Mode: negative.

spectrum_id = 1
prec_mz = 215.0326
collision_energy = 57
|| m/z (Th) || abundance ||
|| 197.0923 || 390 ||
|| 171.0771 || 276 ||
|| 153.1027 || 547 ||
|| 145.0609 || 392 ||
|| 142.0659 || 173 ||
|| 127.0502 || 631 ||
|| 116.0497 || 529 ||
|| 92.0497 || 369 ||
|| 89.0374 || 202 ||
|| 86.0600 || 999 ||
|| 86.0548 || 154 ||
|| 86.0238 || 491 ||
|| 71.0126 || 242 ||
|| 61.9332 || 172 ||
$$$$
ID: Tentative composition C10H8NaO4-. This ion alone may not settle the call. Much of the strong signal is not assigned to this ion. Elutes at 135 s.

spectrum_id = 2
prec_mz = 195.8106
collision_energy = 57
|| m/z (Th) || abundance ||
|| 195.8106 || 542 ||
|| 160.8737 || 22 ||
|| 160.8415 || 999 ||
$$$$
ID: Likely inorganic or metal-containing ion. This scan alone may not settle the call. (p = 0.78). Elutes at 136 s.

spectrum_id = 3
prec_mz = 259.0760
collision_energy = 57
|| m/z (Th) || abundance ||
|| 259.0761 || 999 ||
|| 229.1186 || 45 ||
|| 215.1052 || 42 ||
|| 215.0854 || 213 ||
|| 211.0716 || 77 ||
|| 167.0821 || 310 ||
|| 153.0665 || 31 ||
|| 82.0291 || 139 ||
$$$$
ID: Likely PyroGlu-Met, CSCCC(NC(=O)C1CCC(=O)N1)C(=O)O or a close isomer (C10H16N2O4S, [M-H]-). (p = 0.71). Elutes at 123 s.
Ranked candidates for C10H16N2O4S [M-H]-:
- 0.71 PyroGlu-Met, CSCCC(NC(=O)C1CCC(=O)N1)C(=O)O
- 0.29 none of these
Assigned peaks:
- 82.0291 = C4H4NO-
- 153.0665 = C7H9N2O2-
- 167.0821 = C8H11N2O2- (C2H4O2S lost)
- 211.0716 = C9H11N2O4- (CH4S lost)
- 215.0854 = C9H15N2O2S- (CO2 lost)
- 259.0761 = C10H15N2O4S- precursor

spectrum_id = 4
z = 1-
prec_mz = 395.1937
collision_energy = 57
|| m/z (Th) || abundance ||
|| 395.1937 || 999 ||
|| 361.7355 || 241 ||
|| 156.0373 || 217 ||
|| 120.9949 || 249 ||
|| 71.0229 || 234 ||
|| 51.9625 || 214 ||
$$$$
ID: Composition C18H27N4O6-; not identified further. This scan alone may not settle the call. Elutes at 135 s.

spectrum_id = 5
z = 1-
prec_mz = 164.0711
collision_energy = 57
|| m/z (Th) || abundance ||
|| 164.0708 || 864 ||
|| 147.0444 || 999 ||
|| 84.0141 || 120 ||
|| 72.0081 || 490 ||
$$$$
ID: C9H10NO2-; most likely C9H11NO2 as [M-H]-. No structure assigned. (p = 0.85). Elutes at 128 s.
Ranked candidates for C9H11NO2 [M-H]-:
- 0.36 Phenylalanine, NC(Cc1ccccc1)C(=O)O
- 0.64 none of these
Assigned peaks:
- 72.0081 = C2H2NO2- (C7H8 lost)
- 147.0444 = C9H7O2- (NH3 lost)
- 164.0708 = C9H10NO2- precursor

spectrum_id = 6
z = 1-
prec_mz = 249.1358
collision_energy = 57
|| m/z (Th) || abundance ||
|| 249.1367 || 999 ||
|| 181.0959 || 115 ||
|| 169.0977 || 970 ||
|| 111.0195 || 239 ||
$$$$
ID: Tentative composition C12H17N4O2-. (p = 0.67). Elutes at 124 s.
Ranked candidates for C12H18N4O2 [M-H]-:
- 0.43 Cyclo(histidyl-leucyl), CC(C)CC1NC(=O)C(Cc2cnc[nH]2)NC1=O
- 0.05 3-butyl-6-(1H-imidazol-5-ylmethyl)piperazine-2,5-dione, CCCCC1NC(=O)C(Cc2cnc[nH]2)NC1=O
- 0.52 none of these
Assigned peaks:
- 111.0195 = C4H3N2O2-
- 169.0977 = C8H13N2O2- (C4H4N2 lost)
- 181.0959 = C9H13N2O2- (C3H4N2 lost)
- 249.1367 = C12H17N4O2- precursor

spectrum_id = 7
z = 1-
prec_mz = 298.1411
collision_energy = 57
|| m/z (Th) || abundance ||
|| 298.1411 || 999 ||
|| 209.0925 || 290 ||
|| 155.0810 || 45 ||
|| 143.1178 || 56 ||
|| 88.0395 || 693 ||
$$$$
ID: Composition C13H20N3O5-; not identified further. This scan alone may not settle the call. (p = 0.98). Elutes at 127 s.
Assigned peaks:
- 88.0395 = C3H6NO2-
- 143.1178 = C7H15N2O-
- 155.0810 = C7H11N2O2-
- 209.0925 = C10H13N2O3- (C3H7NO2 lost)
- 298.1411 = C13H20N3O5- precursor

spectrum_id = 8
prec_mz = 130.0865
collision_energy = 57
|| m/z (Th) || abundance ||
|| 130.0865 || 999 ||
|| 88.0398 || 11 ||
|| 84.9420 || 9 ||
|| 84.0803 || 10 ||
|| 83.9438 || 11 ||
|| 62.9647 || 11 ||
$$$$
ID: Composition C6H12NO2-; not identified further. Elutes at 138 s.

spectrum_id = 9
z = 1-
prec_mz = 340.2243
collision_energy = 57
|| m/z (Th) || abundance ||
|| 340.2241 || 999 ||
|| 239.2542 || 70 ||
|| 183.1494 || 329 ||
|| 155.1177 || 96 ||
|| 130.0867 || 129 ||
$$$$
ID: Likely diprotin A, CCC(C)C(N)C(=O)N1CCCC1C(=O)NC(C(=O)O)C(C)CC or a close isomer (C17H31N3O4, [M-H]-). (p = 0.87). Elutes at 126 s.
Ranked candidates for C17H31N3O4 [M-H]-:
- 0.12 diprotin A, CCC(C)C(N)C(=O)N1CCCC1C(=O)NC(C(=O)O)C(C)CC
- 0.04 Leu-Pro-Ile, CCC(C)C(NC(=O)C1CCCN1C(=O)C(N)CC(C)C)C(=O)O
- 0.84 none of these
Assigned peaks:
- 130.0867 = C6H12NO2-
- 155.1177 = C8H15N2O-
- 183.1494 = C10H19N2O-
- 340.2241 = C17H30N3O4- precursor

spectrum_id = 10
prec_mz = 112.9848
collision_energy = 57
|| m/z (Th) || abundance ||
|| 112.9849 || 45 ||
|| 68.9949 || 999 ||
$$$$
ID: [M-H]- of C2HF3O2, probably Trifluoroacetic acid, O=C(O)C(F)(F)F. This scan alone may not settle the call. (p = 0.77). Elutes at 125 s.
Ranked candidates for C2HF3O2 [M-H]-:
- 0.77 Trifluoroacetic acid, O=C(O)C(F)(F)F
- 0.23 none of these
Assigned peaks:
- 68.9949 = CF3- (CO2 lost)
- 112.9849 = C2F3O2- precursor

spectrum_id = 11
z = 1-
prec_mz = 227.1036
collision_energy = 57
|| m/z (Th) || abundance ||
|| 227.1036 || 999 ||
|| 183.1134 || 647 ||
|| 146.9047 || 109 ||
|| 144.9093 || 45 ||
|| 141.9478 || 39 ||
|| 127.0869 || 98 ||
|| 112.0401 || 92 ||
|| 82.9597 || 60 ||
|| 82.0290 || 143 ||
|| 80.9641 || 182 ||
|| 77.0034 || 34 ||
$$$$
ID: Tentatively Pyroglutamylvaline, CC(C)C(NC(=O)C1CCC(=O)N1)C(=O)O or a related isomer (C10H16N2O4, [M-H]-). (p = 0.60). Elutes at 123 s.
Ranked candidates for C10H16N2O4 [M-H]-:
- 0.60 Pyroglutamylvaline, CC(C)C(NC(=O)C1CCC(=O)N1)C(=O)O
- 0.03 CC(C)C(N)C(=O)N1C(=O)CCC1C(=O)O
- 0.03 2-[(5-oxopyrrolidine-2-carbonyl)amino]pentanoic acid, CCCC(NC(=O)C1CCC(=O)N1)C(=O)O
- 0.34 none of these
Assigned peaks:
- 82.0290 = C4H4NO-
- 112.0401 = C5H6NO2-
- 127.0869 = C6H11N2O-
- 183.1134 = C9H15N2O2- (CO2 lost)
- 227.1036 = C10H15N2O4- precursor

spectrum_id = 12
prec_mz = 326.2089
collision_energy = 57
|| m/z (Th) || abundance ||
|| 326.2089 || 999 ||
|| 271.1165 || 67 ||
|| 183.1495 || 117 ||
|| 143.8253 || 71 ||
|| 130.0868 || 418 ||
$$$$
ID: Tentative composition C16H28N3O4-. (p = 0.54). Elutes at 127 s.
Ranked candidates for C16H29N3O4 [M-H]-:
- 0.37 Diprotin B, CC(C)CC(NC(=O)C1CCCN1C(=O)C(N)C(C)C)C(=O)O
- 0.63 none of these
Assigned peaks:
- 130.0868 = C6H12NO2-
- 183.1495 = C10H19N2O-
- 326.2089 = C16H28N3O4- precursor

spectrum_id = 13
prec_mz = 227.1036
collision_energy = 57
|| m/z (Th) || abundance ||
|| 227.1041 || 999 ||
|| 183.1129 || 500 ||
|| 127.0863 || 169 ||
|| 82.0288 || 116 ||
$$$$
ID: Likely Pyroglutamylvaline, CC(C)C(NC(=O)C1CCC(=O)N1)C(=O)O or a close isomer (C10H16N2O4, [M-H]-). (p = 0.85). Elutes at 128 s.
Ranked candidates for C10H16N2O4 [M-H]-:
- 0.85 Pyroglutamylvaline, CC(C)C(NC(=O)C1CCC(=O)N1)C(=O)O
- 0.04 2-[(5-oxopyrrolidine-2-carbonyl)amino]pentanoic acid, CCCC(NC(=O)C1CCC(=O)N1)C(=O)O
- 0.11 none of these
Assigned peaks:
- 82.0288 = C4H4NO-
- 127.0863 = C6H11N2O-
- 183.1129 = C9H15N2O2- (CO2 lost)
- 227.1041 = C10H15N2O4- precursor

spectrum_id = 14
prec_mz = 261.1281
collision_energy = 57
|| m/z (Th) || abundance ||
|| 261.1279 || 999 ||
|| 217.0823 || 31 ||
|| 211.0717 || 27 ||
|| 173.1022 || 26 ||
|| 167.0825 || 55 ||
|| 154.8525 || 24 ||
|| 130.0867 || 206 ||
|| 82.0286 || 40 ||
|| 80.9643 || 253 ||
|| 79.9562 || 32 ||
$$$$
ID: Tentative composition C11H21N2O3S-. (p = 0.64). Elutes at 126 s.
Ranked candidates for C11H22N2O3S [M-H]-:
- 0.15 methionylisoleucine, CCC(C)C(NC(=O)C(N)CCSC)C(=O)O
- 0.07 Met-Leu, CSCCC(N)C(=O)NC(CC(C)C)C(=O)O
- 0.78 none of these
Assigned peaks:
- 80.9643 = HO3S-
- 82.0286 = C4H4NO-
- 130.0867 = C6H12NO2-
- 167.0825 = C8H11N2O2- (C3H10OS lost)
- 261.1279 = C11H21N2O3S- precursor

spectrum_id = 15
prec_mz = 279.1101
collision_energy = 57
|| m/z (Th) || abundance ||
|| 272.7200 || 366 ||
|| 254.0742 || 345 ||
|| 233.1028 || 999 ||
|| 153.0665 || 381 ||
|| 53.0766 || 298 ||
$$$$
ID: Tentative composition C12H15N4O4-. (p = 0.54). Elutes at 127 s.
Assigned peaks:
- 153.0665 = C7H9N2O2-
- 233.1028 = C11H13N4O2- (CH2O2 lost)

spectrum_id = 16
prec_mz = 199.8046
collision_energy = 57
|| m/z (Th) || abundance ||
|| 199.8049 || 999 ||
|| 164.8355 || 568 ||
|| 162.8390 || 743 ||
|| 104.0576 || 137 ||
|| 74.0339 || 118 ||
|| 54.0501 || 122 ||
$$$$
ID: Likely inorganic or metal-containing ion. (p = 0.65). Elutes at 137 s.

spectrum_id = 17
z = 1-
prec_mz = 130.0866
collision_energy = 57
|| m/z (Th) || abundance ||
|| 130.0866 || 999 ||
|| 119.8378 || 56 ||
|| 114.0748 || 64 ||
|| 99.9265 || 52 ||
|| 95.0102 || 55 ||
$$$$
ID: Tentative composition C6H12NO2-. Elutes at 126 s.

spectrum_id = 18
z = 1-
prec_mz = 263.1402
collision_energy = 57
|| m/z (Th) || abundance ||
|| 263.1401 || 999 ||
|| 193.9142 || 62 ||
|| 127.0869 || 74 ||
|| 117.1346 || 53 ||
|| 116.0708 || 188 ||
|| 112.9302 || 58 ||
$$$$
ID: Likely Phenylalanylvaline, CC(C)C(NC(=O)C(N)Cc1ccccc1)C(=O)O or a close isomer (C14H20N2O3, [M-H]-). Likely class: Carboxylic acids and derivatives. This scan alone may not settle the call. (p = 0.72). Elutes at 122 s.
Ranked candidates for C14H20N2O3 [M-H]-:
- 0.72 Phenylalanylvaline, CC(C)C(NC(=O)C(N)Cc1ccccc1)C(=O)O
- 0.28 none of these
Assigned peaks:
- 116.0708 = C5H10NO2-
- 127.0869 = C6H11N2O-
- 263.1401 = C14H19N2O3- precursor

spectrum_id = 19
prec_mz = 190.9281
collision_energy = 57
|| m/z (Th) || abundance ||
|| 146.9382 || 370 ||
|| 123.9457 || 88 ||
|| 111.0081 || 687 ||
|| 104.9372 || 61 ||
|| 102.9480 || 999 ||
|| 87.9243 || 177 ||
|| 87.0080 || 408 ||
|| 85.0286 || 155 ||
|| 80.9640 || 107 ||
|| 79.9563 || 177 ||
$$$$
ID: Likely inorganic or metal-containing ion. (p = 0.80) The spectrum may be mixed. Elutes at 127 s.

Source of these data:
MS platform: Thermo Q Exactive HF hybrid Orbitrap
Preparation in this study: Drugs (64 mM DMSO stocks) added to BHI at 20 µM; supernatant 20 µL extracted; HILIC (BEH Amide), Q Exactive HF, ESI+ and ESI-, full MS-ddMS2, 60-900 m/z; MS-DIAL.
Run type: medium control
Medium: Brain Heart Infusion
Dose: 20 µM
Material: bacterial growth medium
Sample metadata: factor: Pyrimethamine
Data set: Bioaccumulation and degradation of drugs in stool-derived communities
